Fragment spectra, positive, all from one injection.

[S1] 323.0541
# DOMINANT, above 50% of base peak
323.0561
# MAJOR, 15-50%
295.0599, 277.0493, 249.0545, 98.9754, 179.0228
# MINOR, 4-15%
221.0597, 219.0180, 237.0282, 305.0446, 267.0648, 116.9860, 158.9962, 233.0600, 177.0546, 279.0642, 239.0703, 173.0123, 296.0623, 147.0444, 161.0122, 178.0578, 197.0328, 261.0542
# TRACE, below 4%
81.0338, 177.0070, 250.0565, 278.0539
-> C18H11O6+; most likely C18H10O6 as [M+H]+. No structure assigned. Retention 150 s.
Peaks:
- m/z 323.0561 C18H11O6+ precursor
- m/z 295.0599 C17H11O5+ (loss of CO)
- m/z 279.0642 C17H11O4+ (loss of CO2)
- m/z 277.0493 C17H9O4+ (loss of CH2O2)
- m/z 267.0648 C16H11O4+ (loss of C2O2)
- m/z 261.0542 C17H9O3+ (loss of CH2O3)
- m/z 249.0545 C16H9O3+ (loss of C2H2O3)
- m/z 239.0703 C15H11O3+ (loss of C3O3)
- m/z 233.0600 C16H9O2+ (loss of C2H2O4)
- m/z 221.0597 C15H9O2+

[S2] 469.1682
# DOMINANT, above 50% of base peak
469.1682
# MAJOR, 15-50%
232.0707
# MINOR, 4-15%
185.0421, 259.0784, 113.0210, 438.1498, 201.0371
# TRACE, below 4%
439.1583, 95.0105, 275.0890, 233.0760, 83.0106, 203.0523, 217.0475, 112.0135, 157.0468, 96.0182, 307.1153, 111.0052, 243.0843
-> Tentatively COc1cc(C=CCO)cc(OC)c1OC(CO)COC1OC(CO)C(O)C(O)C1O or a related isomer (C20H30O11, [M+Na]+). Class: Organooxygen compounds. Retention 150 s.
Peaks:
- m/z 469.1682 C20H30NaO11+ precursor
- m/z 439.1583 C19H28NaO10+ (loss of CH2O)
- m/z 438.1498 C19H27NaO10+•
- m/z 275.0890 C13H16NaO5+
- m/z 259.0784 C9H16NaO7+
- m/z 232.0707 C11H13NaO4+•
- m/z 217.0475 C10H10NaO4+
- m/z 203.0523 C6H12NaO6+
- m/z 201.0371 C6H10NaO6+
- m/z 185.0421 C6H10NaO5+
- m/z 157.0468 C5H10NaO4+
- m/z 113.0210 C3H6NaO3+
- m/z 95.0105 C3H4NaO2+
- m/z 83.0106 C2H4NaO2+
Ranked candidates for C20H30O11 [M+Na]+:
- COc1cc(C=CCO)cc(OC)c1OC(CO)COC1OC(CO)C(O)C(O)C1O: 0.65
- none of these: 0.35

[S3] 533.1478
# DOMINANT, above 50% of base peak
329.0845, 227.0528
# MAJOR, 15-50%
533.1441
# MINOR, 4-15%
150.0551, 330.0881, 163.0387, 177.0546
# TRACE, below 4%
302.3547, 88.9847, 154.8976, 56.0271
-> C20H30NaO15+; most likely C20H30O15 as [M+Na]+. No structure assigned. Class: Carboxylic acids and derivatives. Retention 151 s.
Peaks:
- m/z 533.1441 C20H30NaO15+ precursor
- m/z 329.0845 C12H18NaO9+
- m/z 227.0528 C8H12NaO6+
- m/z 177.0546 C10H9O3+
- m/z 163.0387 C9H7O3+
Ranked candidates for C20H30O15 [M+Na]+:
- CC(=O)OCC1OC(OC2(COC(C)=O)OC(CO)C(O)C2O)C(OC(C)=O)C(O)C1OC(C)=O: 0.06
- CC(=O)OCC1OC(OC2(COC(C)=O)OC(CO)C(O)C2O)C(OC(C)=O)C(OC(C)=O)C1O: 0.05
- none of these: 0.89

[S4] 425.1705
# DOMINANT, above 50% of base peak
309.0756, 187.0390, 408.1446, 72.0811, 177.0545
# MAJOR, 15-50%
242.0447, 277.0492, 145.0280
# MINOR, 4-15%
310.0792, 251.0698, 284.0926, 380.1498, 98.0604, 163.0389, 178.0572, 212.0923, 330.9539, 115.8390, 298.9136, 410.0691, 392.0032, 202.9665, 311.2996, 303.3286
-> Neutral losses: NH3 to 408.1446. Tentative formulas, best first: C23H25N2O6+, score 0.78; C15H29N4O8S+, score 0.13. Assuming C23H25N2O6+: main product ions: 408.1446 C23H22NO6+, 380.1498 C22H22NO5+, 309.0756 C18H13O5+, 284.0926 C16H14NO4+, 277.0492 C17H9O4+, 251.0698 C16H11O3+, 242.0447 C13H8NO4+, 212.0923 C10H14NO4+, 187.0390 C11H7O3+, 177.0545 C10H9O3+, 163.0389 C9H7O3+, 145.0280 C9H5O2+, 98.0604 C5H8NO+, 72.0811 C4H10N+. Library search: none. Retention 152 s.

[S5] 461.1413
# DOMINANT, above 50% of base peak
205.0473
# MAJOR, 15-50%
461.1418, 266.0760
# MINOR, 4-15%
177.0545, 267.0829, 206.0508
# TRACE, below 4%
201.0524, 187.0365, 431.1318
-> C21H26NaO10+; most likely C21H26O10 as [M+Na]+. No structure assigned. Retention 152 s.
Peaks:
- m/z 461.1418 C21H26NaO10+ precursor
- m/z 267.0829 C11H16NaO6+
- m/z 266.0760 C11H15NaO6+•
- m/z 205.0473 C9H10NaO4+
- m/z 177.0545 C10H9O3+
Ranked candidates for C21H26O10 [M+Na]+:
- COc1cc(C(=O)C(CO)Oc2c(OC)cc(C(O)C(O)CO)cc2OC)ccc1O (in silico): 0.23
- none of these: 0.77

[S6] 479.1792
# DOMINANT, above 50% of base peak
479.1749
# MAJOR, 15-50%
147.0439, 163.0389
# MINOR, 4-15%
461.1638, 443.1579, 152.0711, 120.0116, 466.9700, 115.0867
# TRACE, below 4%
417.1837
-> Neutral losses: 2 H2O to 443.1579. Low-mass fragments fit 152.0711 C8H10NO2+, 115.0867 C5H11N2O+. No confident formula. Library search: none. Retention 157 s.

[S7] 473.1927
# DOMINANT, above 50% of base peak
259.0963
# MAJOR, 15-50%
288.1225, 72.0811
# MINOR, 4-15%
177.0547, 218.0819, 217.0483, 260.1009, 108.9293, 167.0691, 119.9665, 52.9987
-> Best ion formula, uncertain: C24H29N2O8+. This scan alone may not settle the call. Retention 157 s.
Peaks:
- m/z 288.1225 C16H18NO4+
- m/z 259.0963 C15H15O4+
- m/z 218.0819 C12H12NO3+
- m/z 177.0547 C10H9O3+
- m/z 72.0811 C4H10N+

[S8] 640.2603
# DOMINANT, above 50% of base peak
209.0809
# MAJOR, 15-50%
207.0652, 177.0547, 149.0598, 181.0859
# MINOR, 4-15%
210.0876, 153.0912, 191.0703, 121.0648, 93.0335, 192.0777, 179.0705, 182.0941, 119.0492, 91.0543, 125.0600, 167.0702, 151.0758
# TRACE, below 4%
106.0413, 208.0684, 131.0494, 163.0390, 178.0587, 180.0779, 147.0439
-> Tentative formulas, best first: C30H42NO14+, score 0.70. If right, neutral C30H38O14, [M+NH4]+. Assuming C30H42NO14+: fragments: 209.0809 C11H13O4+, 207.0652 C11H11O4+, 191.0703 C11H11O3+, 181.0859 C10H13O3+, 179.0705 C10H11O3+, 177.0547 C10H9O3+, 167.0702 C9H11O3+, 153.0912 C9H13O2+, 151.0758 C9H11O2+, 149.0598 C9H9O2+, 125.0600 C7H9O2+, 121.0648 C8H9O+, 119.0492 C8H7O+, 93.0335 C6H5O+, 91.0543 C7H7+. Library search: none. Retention 158 s.

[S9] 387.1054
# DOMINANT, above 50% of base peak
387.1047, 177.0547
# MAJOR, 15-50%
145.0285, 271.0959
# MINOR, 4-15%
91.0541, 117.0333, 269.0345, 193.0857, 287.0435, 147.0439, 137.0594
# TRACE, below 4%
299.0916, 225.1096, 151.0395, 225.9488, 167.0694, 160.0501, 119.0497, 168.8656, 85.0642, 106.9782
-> C18H20NaO8+; most likely C18H20O8 as [M+Na]+. No structure assigned. Retention 159 s.
Peaks:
- m/z 387.1047 C18H20NaO8+ precursor
- m/z 271.0959 C16H15O4+
- m/z 193.0857 C11H13O3+
- m/z 177.0547 C10H9O3+
- m/z 147.0439 C9H7O2+
- m/z 145.0285 C9H5O2+
- m/z 137.0594 C8H9O2+
- m/z 117.0333 C8H5O+
- m/z 91.0541 C7H7+

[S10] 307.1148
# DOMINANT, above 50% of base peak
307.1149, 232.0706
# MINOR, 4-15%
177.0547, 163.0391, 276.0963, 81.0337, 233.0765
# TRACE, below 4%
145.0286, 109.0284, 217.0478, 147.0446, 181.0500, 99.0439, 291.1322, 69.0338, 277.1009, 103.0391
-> Tentatively COc1cc(C=CCO)cc(OC)c1OC(CO)CO (C14H20O6, [M+Na]+). Class: Cinnamyl alcohols. Retention 164 s.
Peaks:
- m/z 307.1149 C14H20NaO6+ precursor
- m/z 232.0706 C11H13NaO4+•
- m/z 177.0547 C10H9O3+
- m/z 163.0391 C9H7O3+
- m/z 145.0286 C9H5O2+
- m/z 81.0337 C5H5O+
Ranked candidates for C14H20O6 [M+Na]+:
- COc1cc(C=CCO)cc(OC)c1OC(CO)CO: 0.57
- none of these: 0.43

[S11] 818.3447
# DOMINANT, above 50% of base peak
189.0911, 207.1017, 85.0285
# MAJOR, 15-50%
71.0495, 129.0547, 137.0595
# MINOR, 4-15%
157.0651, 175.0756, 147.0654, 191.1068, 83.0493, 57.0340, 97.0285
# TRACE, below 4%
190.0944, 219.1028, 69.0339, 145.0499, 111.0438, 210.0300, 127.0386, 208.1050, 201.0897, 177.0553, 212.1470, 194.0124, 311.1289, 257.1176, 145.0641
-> Low-mass fragments fit 147.0654 C6H11O4+, 129.0547 C6H9O3+, 85.0285 C4H5O2+, 71.0495 C4H7O+. No confident formula. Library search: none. Retention 164 s.

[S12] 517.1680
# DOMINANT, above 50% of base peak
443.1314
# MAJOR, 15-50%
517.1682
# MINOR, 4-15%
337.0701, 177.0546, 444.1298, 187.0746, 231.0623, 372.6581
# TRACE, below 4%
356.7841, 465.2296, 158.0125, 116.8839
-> Best ion formula, uncertain: C24H30NaO11+. Retention 164 s.
Peaks:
- m/z 517.1682 C24H30NaO11+ precursor
- m/z 443.1314 C21H24NaO9+ (loss of C3H6O2)
- m/z 231.0623 C11H12NaO4+
- m/z 187.0746 C12H11O2+
- m/z 177.0546 C10H9O3+

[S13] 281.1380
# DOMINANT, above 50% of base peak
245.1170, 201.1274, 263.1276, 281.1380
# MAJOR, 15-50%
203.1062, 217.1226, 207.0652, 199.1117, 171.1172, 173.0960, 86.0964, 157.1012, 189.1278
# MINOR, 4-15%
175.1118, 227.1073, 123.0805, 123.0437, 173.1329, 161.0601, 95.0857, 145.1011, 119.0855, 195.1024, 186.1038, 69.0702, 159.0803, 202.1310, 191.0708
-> Neutral losses: H2O to 263.1276, 2 H2O to 245.1170, 3 H2O to 227.1073, CH2O2 + H2O to 217.1226. Low-mass fragments fit 173.1329 C13H17+, 171.1172 C13H15+, 157.1012 C12H13+, 145.1011 C11H13+, 123.0805 C8H11O+, 123.0437 C7H7O2+, 119.0855 C9H11+, 95.0857 C7H11+, 86.0964 C5H12N+, 69.0702 C5H9+. Commonly read as 86.0964 (leucine or isoleucine immonium), though other structures fit. No confident formula. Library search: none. Retention 165 s.

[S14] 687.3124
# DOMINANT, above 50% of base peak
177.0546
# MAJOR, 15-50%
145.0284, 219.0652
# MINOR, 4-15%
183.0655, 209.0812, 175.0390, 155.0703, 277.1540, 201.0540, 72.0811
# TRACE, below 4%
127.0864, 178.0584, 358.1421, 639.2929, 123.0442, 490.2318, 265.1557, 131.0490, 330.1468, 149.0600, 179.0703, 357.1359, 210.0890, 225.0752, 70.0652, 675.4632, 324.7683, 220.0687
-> Low-mass fragments fit 155.0703 C8H11O3+, 72.0811 C4H10N+. Tentative formulas, best first: C35H47N2O12+, score 0.21. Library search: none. Retention 165 s.

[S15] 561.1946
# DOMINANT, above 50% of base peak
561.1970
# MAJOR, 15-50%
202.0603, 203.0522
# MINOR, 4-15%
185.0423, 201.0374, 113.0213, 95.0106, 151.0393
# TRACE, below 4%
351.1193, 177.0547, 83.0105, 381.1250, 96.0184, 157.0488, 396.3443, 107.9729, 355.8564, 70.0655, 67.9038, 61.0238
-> Tentatively COc1cc(C(OC2OC(CO)C(O)C(O)C2O)C(CO)Oc2ccc(C=CCO)cc2OC)ccc1O or a related isomer (C26H34O12, [M+Na]+). Class: Organooxygen compounds. Retention 166 s.
Peaks:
- m/z 561.1970 C26H34NaO12+ precursor
- m/z 351.1193 C19H20NaO5+
- m/z 203.0522 C6H12NaO6+
- m/z 202.0603 C10H11NaO3+•
- m/z 201.0374 C6H10NaO6+
- m/z 185.0423 C6H10NaO5+
- m/z 177.0547 C10H9O3+
- m/z 157.0488 C7H9O4+
- m/z 151.0393 C8H7O3+
- m/z 113.0213 C3H6NaO3+
- m/z 95.0106 C3H4NaO2+
- m/z 83.0105 C2H4NaO2+
Ranked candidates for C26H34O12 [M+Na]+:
- COc1cc(C(OC2OC(CO)C(O)C(O)C2O)C(CO)Oc2ccc(C=CCO)cc2OC)ccc1O: 0.23
- COc1ccc(C(OC2OC(CO)C(O)C(O)C2O)C(CO)Oc2ccc(C=CCO)cc2OC)cc1O: 0.10
- Citrusin A, COc1cc(C=CCO)ccc1OC(CO)C(O)c1ccc(OC2OC(CO)C(O)C(O)C2O)c(OC)c1: 0.06
- COc1cc(C(O)C(COC2OC(CO)C(O)C(O)C2O)Oc2ccc(C=CCO)cc2OC)ccc1O: 0.05
- none of these: 0.56

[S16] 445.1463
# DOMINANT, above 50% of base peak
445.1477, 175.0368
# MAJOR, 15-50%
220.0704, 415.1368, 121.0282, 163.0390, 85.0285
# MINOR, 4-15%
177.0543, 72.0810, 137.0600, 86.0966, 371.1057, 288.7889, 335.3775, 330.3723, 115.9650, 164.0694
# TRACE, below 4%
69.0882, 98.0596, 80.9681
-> Best ion formula, uncertain: C21H26NaO9+. This scan alone may not settle the call. Retention 167 s.
Peaks:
- m/z 445.1477 C21H26NaO9+ precursor
- m/z 415.1368 C20H24NaO8+ (loss of CH2O)
- m/z 220.0704 C10H13NaO4+•
- m/z 177.0543 C10H9O3+
- m/z 175.0368 C8H8NaO3+
- m/z 163.0390 C9H7O3+
- m/z 137.0600 C8H9O2+
- m/z 121.0282 C7H5O2+
- m/z 85.0285 C4H5O2+

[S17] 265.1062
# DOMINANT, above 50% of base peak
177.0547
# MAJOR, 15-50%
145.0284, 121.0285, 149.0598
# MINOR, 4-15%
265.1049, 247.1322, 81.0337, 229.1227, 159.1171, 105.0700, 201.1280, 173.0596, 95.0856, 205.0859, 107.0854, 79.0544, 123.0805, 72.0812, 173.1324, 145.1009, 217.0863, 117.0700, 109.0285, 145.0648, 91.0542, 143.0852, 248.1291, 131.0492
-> Low-mass fragments fit 159.1171 C12H15+, 145.1009 C11H13+, 143.0852 C11H11+, 123.0805 C8H11O+, 117.0700 C9H9+, 109.0285 C6H5O2+, 107.0854 C8H11+, 105.0700 C8H9+, 95.0856 C7H11+, 91.0542 C7H7+, 81.0337 C5H5O+, 79.0544 C6H7+, 72.0812 C4H10N+. Tentative formulas, best first: C14H17O5+, score 0.38. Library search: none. Retention 169 s.

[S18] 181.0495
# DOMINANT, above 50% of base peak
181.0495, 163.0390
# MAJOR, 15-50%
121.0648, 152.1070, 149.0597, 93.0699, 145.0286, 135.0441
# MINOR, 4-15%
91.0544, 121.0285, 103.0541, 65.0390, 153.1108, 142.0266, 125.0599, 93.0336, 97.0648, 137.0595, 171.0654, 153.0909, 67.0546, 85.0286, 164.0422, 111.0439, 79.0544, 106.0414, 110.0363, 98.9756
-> Tentatively Syringic acid, COc1cc(C(=O)O)cc(OC)c1O (C9H10O5, [M+H-H2O]+). Retention 169 s.
Peaks:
- m/z 181.0495 C9H9O4+ precursor
- m/z 163.0390 C9H7O3+ (loss of H2O)
- m/z 145.0286 C9H5O2+ (loss of 2 H2O)
- m/z 137.0595 C8H9O2+ (loss of CO2)
- m/z 135.0441 C8H7O2+ (loss of CH2O2)
- m/z 125.0599 C7H9O2+ (loss of C2O2)
- m/z 121.0285 C7H5O2+ (loss of C2H4O2)
- m/z 111.0439 C6H7O2+ (loss of C3H2O2)
- m/z 103.0541 C8H7+ (loss of CH2O4)
- m/z 97.0648 C6H9O+ (loss of C3O3)
- m/z 93.0699 C7H9+ (loss of C2O4)
- m/z 93.0336 C6H5O+ (loss of C3H4O3)
- m/z 91.0544 C7H7+ (loss of C2H2O4)
- m/z 85.0286 C4H5O2+ (loss of C5H4O2)
- m/z 79.0544 C6H7+
- m/z 67.0546 C5H7+
- m/z 65.0390 C5H5+
Ranked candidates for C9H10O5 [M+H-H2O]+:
- Syringic acid, COc1cc(C(=O)O)cc(OC)c1O: 0.52
- none of these: 0.48

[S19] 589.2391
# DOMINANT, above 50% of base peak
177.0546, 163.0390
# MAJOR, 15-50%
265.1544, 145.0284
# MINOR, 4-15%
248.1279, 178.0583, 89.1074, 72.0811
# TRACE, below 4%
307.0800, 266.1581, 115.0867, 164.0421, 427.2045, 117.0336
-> Best ion formula, uncertain: C29H37N2O11+. This ion alone may not settle the call. Retention 171 s.
Peaks:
- m/z 265.1544 C14H21N2O3+
- m/z 248.1279 C14H18NO3+
- m/z 177.0546 C10H9O3+
- m/z 163.0390 C9H7O3+
- m/z 145.0284 C9H5O2+
- m/z 89.1074 C4H13N2+
- m/z 72.0811 C4H10N+

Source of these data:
Source given for the study: C57BL/6N
Acquired on: Q Exactive
Method: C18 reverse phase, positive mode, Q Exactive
Latitude and longitude as deposited: 42.06 N, 87.67 W
Material: rodent bedding
Time: pre sleep deprivation
Extract: methanol-water (1:1)
Title: ONR Primary - Stool
Tags: sleep, GNPS, ONR, Stool, Metabolomics
